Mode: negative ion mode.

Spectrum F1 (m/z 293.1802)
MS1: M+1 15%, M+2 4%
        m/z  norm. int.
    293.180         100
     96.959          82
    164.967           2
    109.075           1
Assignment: Composition C14H29O4S-; not identified further. A better scan would help confirm this. RT 725 s. CE 30.

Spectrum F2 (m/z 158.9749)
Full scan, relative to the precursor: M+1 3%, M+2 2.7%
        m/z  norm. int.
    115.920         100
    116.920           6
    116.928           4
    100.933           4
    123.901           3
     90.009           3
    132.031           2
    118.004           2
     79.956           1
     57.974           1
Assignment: Reads as inorganic or metal-containing ion. RT 725 s. CE 30.

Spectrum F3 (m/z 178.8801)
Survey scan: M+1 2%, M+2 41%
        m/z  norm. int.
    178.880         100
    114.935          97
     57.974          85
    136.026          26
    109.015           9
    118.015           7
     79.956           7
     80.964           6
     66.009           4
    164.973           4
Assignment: Reads as inorganic or metal-containing ion. RT 725 s. CE 30.

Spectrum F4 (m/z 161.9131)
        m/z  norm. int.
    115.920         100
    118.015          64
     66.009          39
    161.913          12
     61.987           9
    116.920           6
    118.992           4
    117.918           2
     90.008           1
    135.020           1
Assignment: Reads as inorganic or metal-containing ion. The spectrum may be mixed. RT 725 s. CE 30.

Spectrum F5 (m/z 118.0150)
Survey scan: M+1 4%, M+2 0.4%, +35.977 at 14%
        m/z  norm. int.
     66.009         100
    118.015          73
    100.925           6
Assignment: Composition C3H4NO4-; not identified further. A better scan would help confirm this. RT 725 s. CE 30.

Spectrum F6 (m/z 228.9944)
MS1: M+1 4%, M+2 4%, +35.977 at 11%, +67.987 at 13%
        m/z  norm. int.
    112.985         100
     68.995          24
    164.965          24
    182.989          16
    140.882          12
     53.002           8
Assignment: Composition C4H3F6O4-; not identified further. A better scan would help confirm this. RT 726 s. CE 30.

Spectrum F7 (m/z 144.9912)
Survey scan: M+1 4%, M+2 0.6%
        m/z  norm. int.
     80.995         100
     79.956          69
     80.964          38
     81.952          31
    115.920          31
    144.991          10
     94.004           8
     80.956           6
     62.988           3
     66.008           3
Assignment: Reads as inorganic or metal-containing ion. RT 727 s. CE 30.

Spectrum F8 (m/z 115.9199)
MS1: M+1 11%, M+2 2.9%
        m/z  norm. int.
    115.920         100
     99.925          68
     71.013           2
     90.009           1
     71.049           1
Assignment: Reads as inorganic or metal-containing ion. RT 727 s. CE 30.

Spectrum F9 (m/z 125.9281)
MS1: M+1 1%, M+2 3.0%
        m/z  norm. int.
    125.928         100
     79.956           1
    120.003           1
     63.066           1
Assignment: Reads as inorganic or metal-containing ion. A better scan would help confirm this. RT 727 s. CE 30.

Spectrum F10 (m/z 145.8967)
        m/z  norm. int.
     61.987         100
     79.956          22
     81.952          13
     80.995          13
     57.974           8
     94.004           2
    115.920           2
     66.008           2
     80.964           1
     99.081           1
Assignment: Reads as inorganic or metal-containing ion. The spectrum may be mixed. RT 727 s. CE 30.

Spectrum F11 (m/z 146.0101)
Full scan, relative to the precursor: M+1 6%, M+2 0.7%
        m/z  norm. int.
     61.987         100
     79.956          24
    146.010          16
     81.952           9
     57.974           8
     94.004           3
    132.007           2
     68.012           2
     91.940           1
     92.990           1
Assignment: Reads as inorganic or metal-containing ion. RT 728 s. CE 30.

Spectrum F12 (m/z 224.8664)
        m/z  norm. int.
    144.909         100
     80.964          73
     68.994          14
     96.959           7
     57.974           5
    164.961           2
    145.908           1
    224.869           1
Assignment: Reads as inorganic or metal-containing ion. RT 728 s. CE 30.

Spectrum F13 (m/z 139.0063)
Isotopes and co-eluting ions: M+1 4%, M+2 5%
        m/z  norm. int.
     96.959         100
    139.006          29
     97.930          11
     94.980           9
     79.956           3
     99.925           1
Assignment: Likely formula C3H8O4S ([M-H]-, ion C3H7O4S-). RT 728 s. CE 30.

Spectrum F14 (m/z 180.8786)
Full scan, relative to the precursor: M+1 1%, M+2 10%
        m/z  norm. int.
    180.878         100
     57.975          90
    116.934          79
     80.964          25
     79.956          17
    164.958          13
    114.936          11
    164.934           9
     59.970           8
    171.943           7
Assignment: Reads as inorganic or metal-containing ion. RT 729 s. CE 30.

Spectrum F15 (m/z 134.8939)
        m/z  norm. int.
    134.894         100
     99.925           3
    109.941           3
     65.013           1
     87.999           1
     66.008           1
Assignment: Reads as inorganic or metal-containing ion. RT 729 s. CE 30.

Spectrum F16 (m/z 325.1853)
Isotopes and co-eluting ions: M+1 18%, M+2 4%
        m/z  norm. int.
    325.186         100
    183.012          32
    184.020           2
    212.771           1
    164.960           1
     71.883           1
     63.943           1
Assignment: [M-H]- of C18H30O3S; a weak lead is Dodecylbenzenesulfonic acid, CCCCCCCCCCCCc1ccc(S(=O)(=O)O)cc1 or something close to it. RT 729 s. CE 30.
Structure candidates for C18H30O3S [M-H]-, most likely first: Dodecylbenzenesulfonic acid, CCCCCCCCCCCCc1ccc(S(=O)(=O)O)cc1: 0.62; not listed: 0.38

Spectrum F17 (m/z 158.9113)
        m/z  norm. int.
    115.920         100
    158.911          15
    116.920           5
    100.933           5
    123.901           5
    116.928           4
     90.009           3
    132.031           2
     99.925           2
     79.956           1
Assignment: Reads as inorganic or metal-containing ion. The spectrum may be mixed. RT 730 s. CE 30.

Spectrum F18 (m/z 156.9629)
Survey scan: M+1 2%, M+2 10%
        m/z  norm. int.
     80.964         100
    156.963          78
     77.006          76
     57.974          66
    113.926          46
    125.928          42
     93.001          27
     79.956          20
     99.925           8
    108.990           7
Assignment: Reads as inorganic or metal-containing ion. RT 730 s. CE 30.

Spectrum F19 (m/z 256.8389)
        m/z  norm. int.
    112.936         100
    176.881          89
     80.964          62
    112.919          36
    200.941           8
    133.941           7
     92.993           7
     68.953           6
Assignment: Reads as inorganic or metal-containing ion. RT 730 s. CE 30.

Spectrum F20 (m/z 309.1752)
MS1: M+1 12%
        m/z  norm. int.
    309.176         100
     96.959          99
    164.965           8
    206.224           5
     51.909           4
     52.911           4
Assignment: Tentative composition C14H29O5S-. A better scan would help confirm this. RT 731 s. CE 30.

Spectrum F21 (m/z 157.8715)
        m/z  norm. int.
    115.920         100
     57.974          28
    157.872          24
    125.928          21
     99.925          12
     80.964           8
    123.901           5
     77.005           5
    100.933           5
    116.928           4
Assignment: Reads as inorganic or metal-containing ion. The spectrum may be mixed. RT 731 s. CE 30.

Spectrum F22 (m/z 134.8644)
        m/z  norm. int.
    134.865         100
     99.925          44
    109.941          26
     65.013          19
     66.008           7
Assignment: Reads as inorganic or metal-containing ion. The spectrum may be mixed. RT 732 s. CE 30.

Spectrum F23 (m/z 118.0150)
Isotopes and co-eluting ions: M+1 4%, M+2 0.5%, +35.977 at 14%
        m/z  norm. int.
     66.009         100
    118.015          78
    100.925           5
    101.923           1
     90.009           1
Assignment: Composition C3H4NO4-; not identified further. A better scan would help confirm this. RT 732 s. CE 30.

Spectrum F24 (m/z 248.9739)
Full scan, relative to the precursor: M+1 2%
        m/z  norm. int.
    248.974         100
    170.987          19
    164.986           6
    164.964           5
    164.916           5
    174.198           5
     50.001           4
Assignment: Reads as inorganic or metal-containing ion. RT 732 s. CE 30.

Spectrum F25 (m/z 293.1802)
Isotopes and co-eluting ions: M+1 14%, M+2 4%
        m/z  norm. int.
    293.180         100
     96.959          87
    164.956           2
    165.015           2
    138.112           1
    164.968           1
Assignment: Composition C14H29O4S-; not identified further. A better scan would help confirm this. RT 732 s. CE 30.

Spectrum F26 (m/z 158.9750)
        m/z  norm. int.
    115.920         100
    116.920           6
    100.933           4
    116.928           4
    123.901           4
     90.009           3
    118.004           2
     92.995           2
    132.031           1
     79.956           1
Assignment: Reads as inorganic or metal-containing ion. The spectrum may be mixed. RT 732 s. CE 30.

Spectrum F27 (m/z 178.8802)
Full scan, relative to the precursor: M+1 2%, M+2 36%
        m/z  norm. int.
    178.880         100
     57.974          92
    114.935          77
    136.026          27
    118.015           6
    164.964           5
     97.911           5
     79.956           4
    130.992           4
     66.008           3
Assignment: Reads as inorganic or metal-containing ion. RT 733 s. CE 30.

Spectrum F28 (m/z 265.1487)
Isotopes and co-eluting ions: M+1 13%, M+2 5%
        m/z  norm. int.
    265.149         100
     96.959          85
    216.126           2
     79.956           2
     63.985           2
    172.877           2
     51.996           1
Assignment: Composition C12H25O4S-; not identified further. A better scan would help confirm this. RT 733 s. CE 30.

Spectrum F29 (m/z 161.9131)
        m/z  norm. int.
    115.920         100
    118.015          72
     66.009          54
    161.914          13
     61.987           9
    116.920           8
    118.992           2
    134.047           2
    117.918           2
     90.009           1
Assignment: Reads as inorganic or metal-containing ion. The spectrum may be mixed. RT 733 s. CE 30.

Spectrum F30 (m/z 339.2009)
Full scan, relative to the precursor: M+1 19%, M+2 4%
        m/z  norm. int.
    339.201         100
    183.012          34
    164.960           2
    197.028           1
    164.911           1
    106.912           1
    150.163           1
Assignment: Tentative composition C19H31O3S-. RT 733 s. CE 30.
Structure candidates for C19H32O3S [M-H]-, most likely first: 4-tridecan-3-ylbenzenesulfonic acid, CCCCCCCCCCC(CC)c1ccc(S(=O)(=O)O)cc1: 0.10; not listed: 0.90

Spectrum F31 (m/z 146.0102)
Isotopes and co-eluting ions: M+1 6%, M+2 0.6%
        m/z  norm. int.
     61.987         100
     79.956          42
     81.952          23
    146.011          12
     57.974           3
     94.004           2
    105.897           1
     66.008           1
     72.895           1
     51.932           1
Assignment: Reads as inorganic or metal-containing ion. RT 735 s. CE 30.

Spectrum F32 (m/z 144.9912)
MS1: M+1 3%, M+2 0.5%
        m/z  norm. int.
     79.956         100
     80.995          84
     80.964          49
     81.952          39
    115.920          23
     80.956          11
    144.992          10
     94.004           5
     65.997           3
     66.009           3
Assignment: Reads as inorganic or metal-containing ion. RT 735 s. CE 30.

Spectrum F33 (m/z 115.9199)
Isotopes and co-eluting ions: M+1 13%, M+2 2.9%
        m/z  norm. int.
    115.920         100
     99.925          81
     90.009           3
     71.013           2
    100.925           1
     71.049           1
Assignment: Reads as inorganic or metal-containing ion. RT 735 s. CE 30.

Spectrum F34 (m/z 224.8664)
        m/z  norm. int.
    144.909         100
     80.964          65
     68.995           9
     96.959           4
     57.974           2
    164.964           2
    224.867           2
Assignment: Reads as inorganic or metal-containing ion. RT 735 s. CE 30.

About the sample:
Species: Homo sapiens
Acquired on: Thermo Q Exactive Orbitrap
Sample: time: 24 h; material: cultured cells; method: negative mode, reversed phase; strain: 5637 bladder cancer cell line; sample source: T24 cells; treatment: Hypoxia plus glucose restriction
Project: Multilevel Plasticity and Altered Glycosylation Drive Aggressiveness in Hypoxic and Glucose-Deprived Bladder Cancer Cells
